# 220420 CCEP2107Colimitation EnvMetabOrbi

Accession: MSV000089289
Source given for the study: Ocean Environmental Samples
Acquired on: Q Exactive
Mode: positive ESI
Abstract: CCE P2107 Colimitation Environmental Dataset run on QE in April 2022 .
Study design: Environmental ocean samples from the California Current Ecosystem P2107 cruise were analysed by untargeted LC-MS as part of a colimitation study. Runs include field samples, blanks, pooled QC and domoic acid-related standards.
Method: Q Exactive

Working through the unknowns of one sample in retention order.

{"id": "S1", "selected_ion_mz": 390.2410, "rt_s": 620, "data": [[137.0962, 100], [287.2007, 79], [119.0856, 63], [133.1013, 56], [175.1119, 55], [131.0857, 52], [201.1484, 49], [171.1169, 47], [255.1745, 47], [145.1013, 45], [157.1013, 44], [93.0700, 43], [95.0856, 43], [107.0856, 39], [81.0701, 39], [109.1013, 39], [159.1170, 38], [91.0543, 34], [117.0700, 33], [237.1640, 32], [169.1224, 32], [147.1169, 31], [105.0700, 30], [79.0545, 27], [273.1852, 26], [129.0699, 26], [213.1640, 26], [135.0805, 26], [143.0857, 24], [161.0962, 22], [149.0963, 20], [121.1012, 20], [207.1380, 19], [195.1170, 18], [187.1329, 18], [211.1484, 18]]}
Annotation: Small ions: 171.1169 C13H15+, 169.1224 C10H17O2+, 159.1170 C12H15+, 157.1013 C12H13+, 149.0963 C10H13O+, 147.1169 C11H15+, 145.1013 C11H13+, 143.0857 C11H11+, 137.0962 C9H13O+, 135.0805 C9H11O+, 133.1013 C10H13+, 131.0857 C10H11+, 129.0699 C10H9+, 121.1012 C9H13+, 119.0856 C9H11+, 117.0700 C9H9+, 109.1013 C8H13+, 107.0856 C8H11+, 105.0700 C8H9+, 95.0856 C7H11+, 93.0700 C7H9+, 91.0543 C7H7+, 81.0701 C6H9+, 79.0545 C6H7+.

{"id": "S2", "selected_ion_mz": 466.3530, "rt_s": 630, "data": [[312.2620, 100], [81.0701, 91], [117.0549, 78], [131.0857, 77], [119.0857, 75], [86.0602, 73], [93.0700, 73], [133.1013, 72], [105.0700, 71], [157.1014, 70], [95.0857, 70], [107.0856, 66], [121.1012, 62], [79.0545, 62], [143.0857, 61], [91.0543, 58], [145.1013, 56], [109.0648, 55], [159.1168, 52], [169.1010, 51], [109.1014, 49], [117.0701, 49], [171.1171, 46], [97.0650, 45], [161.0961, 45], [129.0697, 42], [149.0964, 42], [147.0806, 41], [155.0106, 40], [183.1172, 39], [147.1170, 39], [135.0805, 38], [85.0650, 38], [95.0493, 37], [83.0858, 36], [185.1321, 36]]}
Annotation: Best ion formula, uncertain: C27H48NO5+. This scan alone may not settle the call.
Annotated peaks: 79.0545 = C6H7+; 81.0701 = C6H9+; 83.0858 = C6H11+; 85.0650 = C5H9O+; 86.0602 = C4H8NO+; 91.0543 = C7H7+; 93.0700 = C7H9+; 95.0493 = C6H7O+; 95.0857 = C7H11+; 97.0650 = C6H9O+; 105.0700 = C8H9+; 107.0856 = C8H11+; 109.0648 = C7H9O+; 109.1014 = C8H13+; 117.0549 = C5H9O3+; 117.0701 = C9H9+; 119.0857 = C9H11+; 121.1012 = C9H13+; 129.0697 = C10H9+; 131.0857 = C10H11+; 133.1013 = C10H13+; 135.0805 = C9H11O+; 143.0857 = C11H11+; 145.1013 = C11H13+; 147.0806 = C10H11O+; 147.1170 = C11H15+; 149.0964 = C10H13O+; 157.1014 = C12H13+; 159.1168 = C12H15+; 161.0961 = C11H13O+; 169.1010 = C13H13+; 171.1171 = C13H15+; 183.1172 = C14H15+; 185.1321 = C14H17+

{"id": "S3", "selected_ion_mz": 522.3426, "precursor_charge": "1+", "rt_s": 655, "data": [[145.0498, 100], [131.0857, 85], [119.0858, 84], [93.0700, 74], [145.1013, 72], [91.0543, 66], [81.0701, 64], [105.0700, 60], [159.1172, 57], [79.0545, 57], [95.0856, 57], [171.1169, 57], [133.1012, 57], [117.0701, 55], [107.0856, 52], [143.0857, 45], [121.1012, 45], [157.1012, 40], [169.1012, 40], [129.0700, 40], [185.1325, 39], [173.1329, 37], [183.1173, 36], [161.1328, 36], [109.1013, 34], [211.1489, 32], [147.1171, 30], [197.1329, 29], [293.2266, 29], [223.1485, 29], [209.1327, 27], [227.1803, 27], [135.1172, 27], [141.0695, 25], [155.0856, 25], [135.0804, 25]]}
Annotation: C29H48NO7+; most likely C29H44O7 as [M+NH4]+. No structure assigned.
Annotated peaks: 79.0545 = C6H7+; 81.0701 = C6H9+; 91.0543 = C7H7+; 93.0700 = C7H9+; 95.0856 = C7H11+; 105.0700 = C8H9+; 107.0856 = C8H11+; 109.1013 = C8H13+; 117.0701 = C9H9+; 119.0858 = C9H11+; 121.1012 = C9H13+; 129.0700 = C10H9+; 131.0857 = C10H11+; 133.1012 = C10H13+; 135.0804 = C9H11O+; 135.1172 = C10H15+; 141.0695 = C11H9+; 143.0857 = C11H11+; 145.0498 = C6H9O4+; 145.1013 = C11H13+; 147.1171 = C11H15+; 155.0856 = C12H11+; 157.1012 = C12H13+; 159.1172 = C12H15+; 161.1328 = C12H17+; 169.1012 = C13H13+; 171.1169 = C13H15+; 173.1329 = C13H17+; 183.1173 = C14H15+; 185.1325 = C14H17+; 197.1329 = C15H17+; 209.1327 = C16H17+; 211.1489 = C16H19+; 223.1485 = C17H19+; 227.1803 = C17H23+

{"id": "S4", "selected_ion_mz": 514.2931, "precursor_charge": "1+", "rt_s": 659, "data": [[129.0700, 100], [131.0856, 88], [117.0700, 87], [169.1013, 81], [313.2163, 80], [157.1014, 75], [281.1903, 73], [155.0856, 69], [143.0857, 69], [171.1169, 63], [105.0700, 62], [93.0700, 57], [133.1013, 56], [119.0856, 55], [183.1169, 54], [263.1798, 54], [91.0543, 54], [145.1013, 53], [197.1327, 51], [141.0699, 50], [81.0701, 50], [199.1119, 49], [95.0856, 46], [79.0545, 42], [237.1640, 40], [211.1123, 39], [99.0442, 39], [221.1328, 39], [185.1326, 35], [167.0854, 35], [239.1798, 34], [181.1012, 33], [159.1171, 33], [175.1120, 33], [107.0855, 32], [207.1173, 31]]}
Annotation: Ranked ion formulas (unconfirmed): C26H45NO7P+ 0.80. The first would be C26H44NO7P as [M+H]+. Under C26H45NO7P+: assigned ions: 313.2163 C21H29O2+, 281.1903 C20H25O+, 263.1798 C20H23+, 239.1798 C18H23+, 237.1640 C18H21+, 221.1328 C17H17+, 211.1123 C15H15O+, 207.1173 C16H15+, 199.1119 C14H15O+, 197.1327 C15H17+, 185.1326 C14H17+, 183.1169 C14H15+, 181.1012 C14H13+, 175.1120 C12H15O+, 171.1169 C13H15+, 169.1013 C13H13+, 167.0854 C13H11+, 159.1171 C12H15+, 157.1014 C12H13+, 155.0856 C12H11+, 145.1013 C11H13+, 143.0857 C11H11+, 141.0699 C11H9+, 133.1013 C10H13+, 131.0856 C10H11+, 129.0700 C10H9+, 119.0856 C9H11+, 117.0700 C9H9+, 107.0855 C8H11+, 105.0700 C8H9+, 99.0442 C5H7O2+, 95.0856 C7H11+, 93.0700 C7H9+, 91.0543 C7H7+, 81.0701 C6H9+, 79.0545 C6H7+.

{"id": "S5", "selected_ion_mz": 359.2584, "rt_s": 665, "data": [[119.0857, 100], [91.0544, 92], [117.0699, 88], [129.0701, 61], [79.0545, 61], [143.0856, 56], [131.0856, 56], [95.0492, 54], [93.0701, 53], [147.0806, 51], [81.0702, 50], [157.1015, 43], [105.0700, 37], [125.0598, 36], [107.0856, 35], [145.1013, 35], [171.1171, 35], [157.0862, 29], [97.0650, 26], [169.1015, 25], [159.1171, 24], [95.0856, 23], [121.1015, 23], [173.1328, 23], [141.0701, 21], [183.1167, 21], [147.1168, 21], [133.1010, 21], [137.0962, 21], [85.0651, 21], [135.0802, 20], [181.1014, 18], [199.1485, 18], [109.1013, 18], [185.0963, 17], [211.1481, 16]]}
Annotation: A weak lead: FA 22:6;O methyl ester, C23H34O3, [M+H]+.
Annotated peaks: 79.0545 = C6H7+; 81.0702 = C6H9+; 85.0651 = C5H9O+; 91.0544 = C7H7+; 93.0701 = C7H9+; 95.0492 = C6H7O+; 95.0856 = C7H11+; 97.0650 = C6H9O+; 105.0700 = C8H9+; 107.0856 = C8H11+; 109.1013 = C8H13+; 117.0699 = C9H9+; 119.0857 = C9H11+; 121.1015 = C9H13+; 125.0598 = C7H9O2+; 129.0701 = C10H9+; 131.0856 = C10H11+; 133.1010 = C10H13+; 135.0802 = C9H11O+; 137.0962 = C9H13O+; 141.0701 = C11H9+; 143.0856 = C11H11+; 145.1013 = C11H13+; 147.0806 = C10H11O+; 147.1168 = C11H15+; 157.0862 = C8H13O3+; 157.1015 = C12H13+; 159.1171 = C12H15+; 169.1015 = C13H13+ loss of C10H22O3; 171.1171 = C13H15+ loss of C10H20O3; 173.1328 = C13H17+ loss of C10H18O3; 181.1014 = C14H13+ loss of C9H22O3; 183.1167 = C14H15+ loss of C9H20O3; 185.0963 = C13H13O+ loss of C10H22O2; 199.1485 = C15H19+ loss of C8H16O3; 211.1481 = C16H19+ loss of C7H16O3

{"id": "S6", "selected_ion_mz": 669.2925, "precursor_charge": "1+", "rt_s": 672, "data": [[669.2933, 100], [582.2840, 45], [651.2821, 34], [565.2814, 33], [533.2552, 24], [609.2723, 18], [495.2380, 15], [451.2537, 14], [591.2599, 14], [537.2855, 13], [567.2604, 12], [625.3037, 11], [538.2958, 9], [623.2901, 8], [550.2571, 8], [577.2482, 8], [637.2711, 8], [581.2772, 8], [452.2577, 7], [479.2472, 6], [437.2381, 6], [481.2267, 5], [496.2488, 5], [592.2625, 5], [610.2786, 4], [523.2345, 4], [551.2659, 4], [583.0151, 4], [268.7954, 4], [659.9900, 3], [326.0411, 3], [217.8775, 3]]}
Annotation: Best ion formula, uncertain: C37H41N4O8+.
Annotated peaks: 326.0411 = C15H8N3O6+; 479.2472 = C35H31N2+ loss of C2H10N2O8; 481.2267 = C34H29N2O+ loss of C3H12N2O7; 495.2380 = C29H35O7+ loss of C8H6N4O; 496.2488 = C32H34NO4+ loss of C5H7N3O4; 523.2345 = C31H31N4O4+ loss of C6H10O4; 538.2958 = C35H40NO4+ loss of C2HN3O4; 567.2604 = C33H35N4O5+ loss of C4H6O3; 581.2772 = C34H37N4O5+ loss of C3H4O3; 591.2599 = C35H35N4O5+ loss of C2H6O3; 609.2723 = C35H37N4O6+ loss of C2H4O2; 625.3037 = C36H41N4O6+ loss of CO2; 651.2821 = C37H39N4O7+ loss of H2O; 669.2933 = C37H41N4O8+ precursor

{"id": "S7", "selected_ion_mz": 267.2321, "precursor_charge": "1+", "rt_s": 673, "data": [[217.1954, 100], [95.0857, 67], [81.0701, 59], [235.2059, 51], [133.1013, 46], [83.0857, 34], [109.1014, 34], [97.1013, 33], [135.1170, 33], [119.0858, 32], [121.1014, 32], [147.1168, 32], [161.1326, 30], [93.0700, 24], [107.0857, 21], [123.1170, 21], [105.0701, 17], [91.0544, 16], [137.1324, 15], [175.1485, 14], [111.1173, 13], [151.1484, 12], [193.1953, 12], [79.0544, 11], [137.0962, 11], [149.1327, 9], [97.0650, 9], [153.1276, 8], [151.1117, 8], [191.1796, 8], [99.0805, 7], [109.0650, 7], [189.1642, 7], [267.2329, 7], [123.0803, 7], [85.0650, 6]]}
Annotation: The ion is C17H31O2+.
Annotated peaks: 79.0544 = C6H7+ loss of C11H24O2; 81.0701 = C6H9+ loss of C11H22O2; 83.0857 = C6H11+ loss of C11H20O2; 85.0650 = C5H9O+ loss of C12H22O; 91.0544 = C7H7+ loss of C10H24O2; 93.0700 = C7H9+ loss of C10H22O2; 95.0857 = C7H11+ loss of C10H20O2; 97.0650 = C6H9O+ loss of C11H22O; 97.1013 = C7H13+ loss of C10H18O2; 99.0805 = C6H11O+ loss of C11H20O; 105.0701 = C8H9+ loss of C9H22O2; 107.0857 = C8H11+ loss of C9H20O2; 109.0650 = C7H9O+ loss of C10H22O; 109.1014 = C8H13+ loss of C9H18O2; 111.1173 = C8H15+ loss of C9H16O2; 119.0858 = C9H11+ loss of C8H20O2; 121.1014 = C9H13+ loss of C8H18O2; 123.0803 = C8H11O+ loss of C9H20O; 123.1170 = C9H15+ loss of C8H16O2; 133.1013 = C10H13+ loss of C7H18O2; 135.1170 = C10H15+ loss of C7H16O2; 137.0962 = C9H13O+ loss of C8H18O; 137.1324 = C10H17+ loss of C7H14O2; 149.1327 = C11H17+ loss of C6H14O2; 151.1117 = C10H15O+ loss of C7H16O; 151.1484 = C11H19+ loss of C6H12O2; 153.1276 = C10H17O+ loss of C7H14O; 189.1642 = C14H21+ loss of C3H10O2; 191.1796 = C14H23+ loss of C3H8O2; 193.1953 = C14H25+ loss of C3H6O2; 217.1954 = C16H25+ loss of CH6O2; 235.2059 = C16H27O+ loss of CH4O; 267.2329 = C17H31O2+ precursor

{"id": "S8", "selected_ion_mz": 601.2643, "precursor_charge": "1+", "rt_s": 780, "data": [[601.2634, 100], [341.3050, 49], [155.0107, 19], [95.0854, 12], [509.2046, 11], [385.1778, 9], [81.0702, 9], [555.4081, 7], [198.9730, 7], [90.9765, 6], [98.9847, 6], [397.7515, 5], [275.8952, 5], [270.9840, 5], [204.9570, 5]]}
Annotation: Small ions: 95.0854 C7H11+, 81.0702 C6H9+.
